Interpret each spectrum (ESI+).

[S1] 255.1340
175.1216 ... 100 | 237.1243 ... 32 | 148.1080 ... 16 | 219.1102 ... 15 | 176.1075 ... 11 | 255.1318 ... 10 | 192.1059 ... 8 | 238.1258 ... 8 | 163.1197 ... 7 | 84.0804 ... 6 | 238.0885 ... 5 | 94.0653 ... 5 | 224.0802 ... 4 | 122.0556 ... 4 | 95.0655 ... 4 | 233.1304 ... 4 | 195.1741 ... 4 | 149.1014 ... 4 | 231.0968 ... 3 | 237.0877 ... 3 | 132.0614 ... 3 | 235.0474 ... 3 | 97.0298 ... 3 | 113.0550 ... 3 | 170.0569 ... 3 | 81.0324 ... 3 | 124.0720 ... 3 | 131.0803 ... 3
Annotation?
Likely pyrraline, NC(CCCCn1c(C=O)ccc1CO)C(=O)O or a close isomer (C12H18N2O4, [M+H]+). It comes off at 43 s.
Annotated peaks: 84.0804 C5H10N+; 94.0653 C6H8N+; 175.1216 C11H15N2+; 255.1318 precursor
Candidates for C12H18N2O4 [M+H]+, with the chance of each: pyrraline, NC(CCCCn1c(C=O)ccc1CO)C(=O)O, p=0.45; none of these, p=0.55

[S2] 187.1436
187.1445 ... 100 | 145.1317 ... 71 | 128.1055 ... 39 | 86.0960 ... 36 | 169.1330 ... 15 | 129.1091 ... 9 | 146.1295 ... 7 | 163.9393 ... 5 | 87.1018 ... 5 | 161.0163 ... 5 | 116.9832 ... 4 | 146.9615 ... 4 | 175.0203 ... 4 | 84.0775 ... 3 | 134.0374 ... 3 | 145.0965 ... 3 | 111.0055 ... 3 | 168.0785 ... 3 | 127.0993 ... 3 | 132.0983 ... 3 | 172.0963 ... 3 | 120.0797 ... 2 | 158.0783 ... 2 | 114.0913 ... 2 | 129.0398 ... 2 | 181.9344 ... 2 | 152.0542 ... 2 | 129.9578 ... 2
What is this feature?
Ion formula C9H19N2O2+; adduct and structure open. A better scan would help confirm this. It comes off at 44 s.
Annotated peaks: 86.0960 C5H12N+; 128.1055 C7H14NO+; 145.0965 C6H13N2O2+; 169.1330 C9H17N2O+; 187.1445 precursor

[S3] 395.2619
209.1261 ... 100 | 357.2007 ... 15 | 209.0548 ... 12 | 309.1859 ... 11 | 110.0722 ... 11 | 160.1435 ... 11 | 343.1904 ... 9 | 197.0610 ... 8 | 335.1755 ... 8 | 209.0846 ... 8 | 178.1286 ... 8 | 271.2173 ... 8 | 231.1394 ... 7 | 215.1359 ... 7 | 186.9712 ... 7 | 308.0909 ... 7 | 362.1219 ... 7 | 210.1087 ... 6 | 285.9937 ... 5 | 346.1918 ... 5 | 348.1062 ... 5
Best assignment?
Ion formula C18H36N4NaO4+; adduct and structure open. This ion alone may not settle the call. It comes off at 50 s.

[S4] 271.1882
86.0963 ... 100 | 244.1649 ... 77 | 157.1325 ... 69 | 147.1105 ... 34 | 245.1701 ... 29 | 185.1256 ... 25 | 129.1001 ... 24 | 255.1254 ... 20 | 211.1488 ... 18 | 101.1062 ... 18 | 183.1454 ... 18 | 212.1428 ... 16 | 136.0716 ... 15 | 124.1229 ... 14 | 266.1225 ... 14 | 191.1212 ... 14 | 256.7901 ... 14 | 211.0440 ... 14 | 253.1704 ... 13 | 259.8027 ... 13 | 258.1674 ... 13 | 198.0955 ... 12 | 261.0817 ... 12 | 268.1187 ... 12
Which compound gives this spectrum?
Fragments with one fitting formula: 86.0963 C5H12N+. Possible markers: 86.0963 (leucine or isoleucine immonium). No formula scored well. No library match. It comes off at 139 s.

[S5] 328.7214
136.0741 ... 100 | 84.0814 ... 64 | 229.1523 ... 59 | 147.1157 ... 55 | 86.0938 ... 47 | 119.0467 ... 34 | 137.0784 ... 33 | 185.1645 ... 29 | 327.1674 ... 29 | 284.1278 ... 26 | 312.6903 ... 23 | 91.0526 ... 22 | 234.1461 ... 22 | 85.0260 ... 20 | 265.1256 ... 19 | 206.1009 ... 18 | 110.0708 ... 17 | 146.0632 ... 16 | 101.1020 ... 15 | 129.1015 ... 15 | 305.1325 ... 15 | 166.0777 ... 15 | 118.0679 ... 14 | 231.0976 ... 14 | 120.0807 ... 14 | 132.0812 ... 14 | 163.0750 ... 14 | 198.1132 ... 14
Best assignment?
Fragments with one fitting formula: 120.0807 C8H10N+, 110.0708 C5H8N3+. Possible markers: 110.0708 (histidine immonium). No formula scored well. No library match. It comes off at 141 s.

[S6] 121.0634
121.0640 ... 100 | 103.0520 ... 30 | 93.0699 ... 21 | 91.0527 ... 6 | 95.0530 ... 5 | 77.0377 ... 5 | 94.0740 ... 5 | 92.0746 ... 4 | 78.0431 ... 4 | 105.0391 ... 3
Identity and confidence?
Precursor loses H2O to 103.0520, CH2O to 91.0527. Fragments with one fitting formula: 93.0699 C7H9+, 77.0377 C6H5+. No formula scored well. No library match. It comes off at 148 s.

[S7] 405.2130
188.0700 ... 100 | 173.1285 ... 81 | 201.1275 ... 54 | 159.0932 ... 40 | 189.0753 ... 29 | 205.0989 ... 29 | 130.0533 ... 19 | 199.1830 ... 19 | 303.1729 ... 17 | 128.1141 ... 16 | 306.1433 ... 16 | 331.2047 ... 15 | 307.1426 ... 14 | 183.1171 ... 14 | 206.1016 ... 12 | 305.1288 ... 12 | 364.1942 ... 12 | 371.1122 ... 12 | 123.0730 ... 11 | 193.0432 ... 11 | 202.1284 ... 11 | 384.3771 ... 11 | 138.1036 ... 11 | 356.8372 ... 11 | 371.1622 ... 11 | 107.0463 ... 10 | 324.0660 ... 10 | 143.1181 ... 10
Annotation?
Ion C20H29N4O5+, likely [M+H]+ of C20H28N4O5; structure open. It comes off at 150 s.

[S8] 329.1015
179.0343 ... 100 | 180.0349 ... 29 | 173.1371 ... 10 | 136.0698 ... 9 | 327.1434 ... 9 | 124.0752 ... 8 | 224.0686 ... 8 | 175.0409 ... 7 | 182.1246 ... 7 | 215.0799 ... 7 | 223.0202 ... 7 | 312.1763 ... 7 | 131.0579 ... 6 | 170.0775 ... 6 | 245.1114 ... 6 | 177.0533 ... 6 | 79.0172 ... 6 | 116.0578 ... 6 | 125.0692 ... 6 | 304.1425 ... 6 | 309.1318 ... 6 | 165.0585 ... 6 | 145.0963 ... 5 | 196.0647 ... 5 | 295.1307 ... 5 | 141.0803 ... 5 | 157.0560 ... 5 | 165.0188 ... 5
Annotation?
Ion formula probably C18H17O6+. It comes off at 152 s.

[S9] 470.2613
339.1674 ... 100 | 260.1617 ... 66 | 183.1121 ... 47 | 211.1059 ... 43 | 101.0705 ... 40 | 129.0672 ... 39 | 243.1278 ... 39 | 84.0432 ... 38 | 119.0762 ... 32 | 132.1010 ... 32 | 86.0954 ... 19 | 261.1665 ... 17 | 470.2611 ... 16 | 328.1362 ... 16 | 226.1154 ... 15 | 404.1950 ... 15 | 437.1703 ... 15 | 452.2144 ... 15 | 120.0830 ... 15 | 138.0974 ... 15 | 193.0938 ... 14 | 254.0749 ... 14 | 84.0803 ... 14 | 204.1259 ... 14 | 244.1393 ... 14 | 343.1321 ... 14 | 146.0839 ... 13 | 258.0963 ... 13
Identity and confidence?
Fragments with one fitting formula: 132.1010 C6H14NO2+, 101.0705 C4H9N2O+, 84.0803 C5H10N+. No formula scored well. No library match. It comes off at 156 s.

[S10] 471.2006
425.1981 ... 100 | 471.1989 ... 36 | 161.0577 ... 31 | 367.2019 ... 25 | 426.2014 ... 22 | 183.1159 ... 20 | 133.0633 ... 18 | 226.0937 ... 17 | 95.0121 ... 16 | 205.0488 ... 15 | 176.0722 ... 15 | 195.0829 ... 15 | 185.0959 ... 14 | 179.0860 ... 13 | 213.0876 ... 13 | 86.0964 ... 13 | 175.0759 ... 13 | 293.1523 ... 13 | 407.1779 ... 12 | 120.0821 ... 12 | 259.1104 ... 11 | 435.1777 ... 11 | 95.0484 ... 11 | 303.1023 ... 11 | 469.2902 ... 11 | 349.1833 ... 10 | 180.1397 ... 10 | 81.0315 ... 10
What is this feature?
Precursor loses 2 H2O to 435.1777. Fragments with one fitting formula: 95.0484 C6H7O+, 95.0121 C5H3O2+, 86.0964 C5H12N+. No formula scored well. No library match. It comes off at 160 s.

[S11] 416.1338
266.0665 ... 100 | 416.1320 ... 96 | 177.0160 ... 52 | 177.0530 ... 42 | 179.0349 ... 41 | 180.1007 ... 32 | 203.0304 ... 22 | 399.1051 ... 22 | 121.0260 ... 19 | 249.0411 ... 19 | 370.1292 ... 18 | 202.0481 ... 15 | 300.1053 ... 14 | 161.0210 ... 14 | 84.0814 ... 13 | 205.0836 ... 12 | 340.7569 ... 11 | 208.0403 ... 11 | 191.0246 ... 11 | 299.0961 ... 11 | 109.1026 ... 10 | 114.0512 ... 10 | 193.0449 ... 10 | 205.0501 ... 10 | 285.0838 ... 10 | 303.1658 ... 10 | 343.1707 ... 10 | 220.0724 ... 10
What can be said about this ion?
Precursor loses NH3 to 399.1051. No formula scored well. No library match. It comes off at 162 s.

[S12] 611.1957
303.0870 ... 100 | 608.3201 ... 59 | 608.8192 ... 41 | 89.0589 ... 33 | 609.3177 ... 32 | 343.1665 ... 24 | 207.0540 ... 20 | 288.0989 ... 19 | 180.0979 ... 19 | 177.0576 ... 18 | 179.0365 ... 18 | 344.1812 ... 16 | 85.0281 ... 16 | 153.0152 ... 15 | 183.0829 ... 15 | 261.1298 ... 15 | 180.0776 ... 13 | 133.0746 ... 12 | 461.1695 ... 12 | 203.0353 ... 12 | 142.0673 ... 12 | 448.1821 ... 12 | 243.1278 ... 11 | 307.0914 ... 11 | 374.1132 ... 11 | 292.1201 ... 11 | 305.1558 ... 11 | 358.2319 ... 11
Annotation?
Ion formula C28H35O15+; adduct and structure open. A better scan would help confirm this. It comes off at 162 s.

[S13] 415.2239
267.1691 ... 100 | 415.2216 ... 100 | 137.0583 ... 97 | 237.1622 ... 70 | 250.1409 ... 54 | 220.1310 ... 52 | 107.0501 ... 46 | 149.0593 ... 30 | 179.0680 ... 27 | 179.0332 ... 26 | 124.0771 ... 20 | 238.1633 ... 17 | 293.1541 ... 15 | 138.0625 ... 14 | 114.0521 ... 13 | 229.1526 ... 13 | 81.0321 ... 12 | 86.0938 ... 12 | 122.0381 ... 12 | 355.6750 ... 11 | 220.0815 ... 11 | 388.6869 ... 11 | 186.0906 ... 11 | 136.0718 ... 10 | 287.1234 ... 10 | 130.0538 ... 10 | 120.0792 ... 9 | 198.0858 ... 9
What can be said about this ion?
Ion C23H31N2O5+, likely [M+H]+ of C23H30N2O5; structure open. A better scan would help confirm this. It comes off at 163 s.
Annotated peaks: 81.0321 C5H5O+; 137.0583 C8H9O2+; 149.0593 C9H9O2+; 179.0332 C9H7O4+; 186.0906 C12H12NO+; 237.1622 C18H21+; 267.1691 C14H23N2O3+; 415.2216 precursor
Candidates for C23H30N2O5 [M+H]+, with the chance of each: COc1cc(CCC(=O)NCCCCNC(=O)CCc2ccc(O)cc2)ccc1O (in silico), p=0.12; none of these, p=0.88

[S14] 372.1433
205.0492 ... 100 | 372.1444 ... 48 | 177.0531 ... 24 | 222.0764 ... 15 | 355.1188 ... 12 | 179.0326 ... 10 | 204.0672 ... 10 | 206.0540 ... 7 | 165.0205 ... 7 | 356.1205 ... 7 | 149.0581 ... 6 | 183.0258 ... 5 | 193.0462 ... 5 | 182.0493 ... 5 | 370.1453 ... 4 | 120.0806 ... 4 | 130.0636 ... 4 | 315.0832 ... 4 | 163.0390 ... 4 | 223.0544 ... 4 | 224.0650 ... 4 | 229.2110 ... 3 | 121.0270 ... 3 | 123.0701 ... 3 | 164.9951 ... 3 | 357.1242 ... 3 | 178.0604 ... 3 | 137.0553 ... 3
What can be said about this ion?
Ion formula probably C20H22NO6+. A better scan would help confirm this. It comes off at 164 s.
Annotated peaks: 120.0806 C8H10N+; 130.0636 C9H8N+; 149.0581 C9H9O2+; 177.0531 C10H9O3+; 179.0326 C9H7O4+; 205.0492 C11H9O4+; 372.1444 precursor

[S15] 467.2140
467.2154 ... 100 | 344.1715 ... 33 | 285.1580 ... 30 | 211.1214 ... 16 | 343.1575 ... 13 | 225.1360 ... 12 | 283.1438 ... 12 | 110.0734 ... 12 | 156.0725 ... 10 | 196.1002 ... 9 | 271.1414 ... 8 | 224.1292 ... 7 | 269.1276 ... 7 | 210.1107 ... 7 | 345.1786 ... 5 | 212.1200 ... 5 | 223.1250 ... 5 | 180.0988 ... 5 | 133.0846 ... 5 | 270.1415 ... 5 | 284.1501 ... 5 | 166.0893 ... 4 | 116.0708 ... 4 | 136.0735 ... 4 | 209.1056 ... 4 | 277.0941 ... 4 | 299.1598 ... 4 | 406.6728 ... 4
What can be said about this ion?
[M+Na]+ of C24H32N2O6; best candidate, uncertain: JBIR-94, COc1cc(CCC(=O)NCCCCNC(=O)CCc2ccc(O)c(OC)c2)ccc1O. This ion alone may not settle the call. It comes off at 165 s.
Annotated peaks: 116.0708 C5H10NO2+; 136.0735 C6H11NNaO+; 180.0988 C8H15NNaO2+; 209.1056 C14H13N2+; 210.1107 C11H16NO3+; 211.1214 C14H15N2+; 224.1292 C15H16N2+•; 225.1360 C13H18N2Na+; 269.1276 C16H17N2O2+; 271.1414 C14H20N2NaO2+; 277.0941 C15H14N2NaO2+; 285.1580 C17H21N2O2+; 299.1598 C17H24NaO3+; 344.1715 C19H24N2O4+•; 345.1786 C19H25N2O4+; 467.2154 precursor

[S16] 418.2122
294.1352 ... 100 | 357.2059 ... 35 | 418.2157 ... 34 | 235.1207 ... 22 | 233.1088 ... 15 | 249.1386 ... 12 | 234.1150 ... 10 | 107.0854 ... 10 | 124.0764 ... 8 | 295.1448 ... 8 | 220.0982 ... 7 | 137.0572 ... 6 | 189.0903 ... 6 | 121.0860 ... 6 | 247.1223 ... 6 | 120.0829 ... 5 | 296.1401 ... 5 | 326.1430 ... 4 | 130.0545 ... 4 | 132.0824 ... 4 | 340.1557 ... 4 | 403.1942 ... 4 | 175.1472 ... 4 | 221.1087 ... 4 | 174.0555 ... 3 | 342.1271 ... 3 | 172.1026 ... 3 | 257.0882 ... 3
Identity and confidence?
Ion formula probably C25H28N3O3+. It comes off at 169 s.
Annotated peaks: 107.0854 C8H11+; 121.0860 C5H13O3+; 189.0903 C12H13O2+; 234.1150 C16H14N2+•; 247.1223 C17H15N2+; 294.1352 C18H18N2O2+•

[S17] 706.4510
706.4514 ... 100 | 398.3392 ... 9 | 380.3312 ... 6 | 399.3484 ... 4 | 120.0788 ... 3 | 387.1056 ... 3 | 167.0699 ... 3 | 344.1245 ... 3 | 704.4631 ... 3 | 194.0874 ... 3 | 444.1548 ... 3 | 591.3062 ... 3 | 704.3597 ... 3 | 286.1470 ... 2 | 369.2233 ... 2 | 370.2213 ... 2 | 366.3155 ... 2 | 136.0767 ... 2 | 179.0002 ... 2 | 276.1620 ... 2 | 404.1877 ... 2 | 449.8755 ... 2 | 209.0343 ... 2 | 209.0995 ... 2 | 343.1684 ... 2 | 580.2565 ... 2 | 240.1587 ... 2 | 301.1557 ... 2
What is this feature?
Ion formula probably C39H64NO10+. A better scan would help confirm this. It comes off at 172 s.

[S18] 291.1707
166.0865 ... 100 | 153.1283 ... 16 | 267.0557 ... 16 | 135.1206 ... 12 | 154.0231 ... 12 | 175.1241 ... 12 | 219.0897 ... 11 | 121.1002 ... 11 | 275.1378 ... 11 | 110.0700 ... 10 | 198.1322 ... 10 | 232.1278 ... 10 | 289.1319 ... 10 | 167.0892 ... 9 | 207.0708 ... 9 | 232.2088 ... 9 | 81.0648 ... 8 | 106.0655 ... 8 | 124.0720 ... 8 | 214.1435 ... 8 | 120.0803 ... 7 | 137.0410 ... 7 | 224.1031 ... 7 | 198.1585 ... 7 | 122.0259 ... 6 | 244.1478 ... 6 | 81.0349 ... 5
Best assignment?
Ion formula probably C16H23N2O3+. A better scan would help confirm this. It comes off at 176 s.

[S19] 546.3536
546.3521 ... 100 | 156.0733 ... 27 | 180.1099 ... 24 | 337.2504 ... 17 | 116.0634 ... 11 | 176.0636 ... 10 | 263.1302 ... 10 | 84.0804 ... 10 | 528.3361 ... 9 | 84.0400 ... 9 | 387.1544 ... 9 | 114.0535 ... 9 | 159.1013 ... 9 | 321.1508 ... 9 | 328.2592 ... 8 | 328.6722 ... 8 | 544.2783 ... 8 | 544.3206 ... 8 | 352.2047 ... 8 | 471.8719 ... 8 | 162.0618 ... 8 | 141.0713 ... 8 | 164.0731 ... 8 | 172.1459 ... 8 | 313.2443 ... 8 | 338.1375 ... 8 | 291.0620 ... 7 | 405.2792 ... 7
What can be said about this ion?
Ion formula probably C30H48N3O6+. A better scan would help confirm this. It comes off at 176 s.

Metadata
Species: Homo sapiens
MS platform: maXis
Material: feces
Extract: methanol-water (1:1)
Method: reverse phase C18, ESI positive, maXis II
Clinical group: liver cirrhosis
Data set: twin study
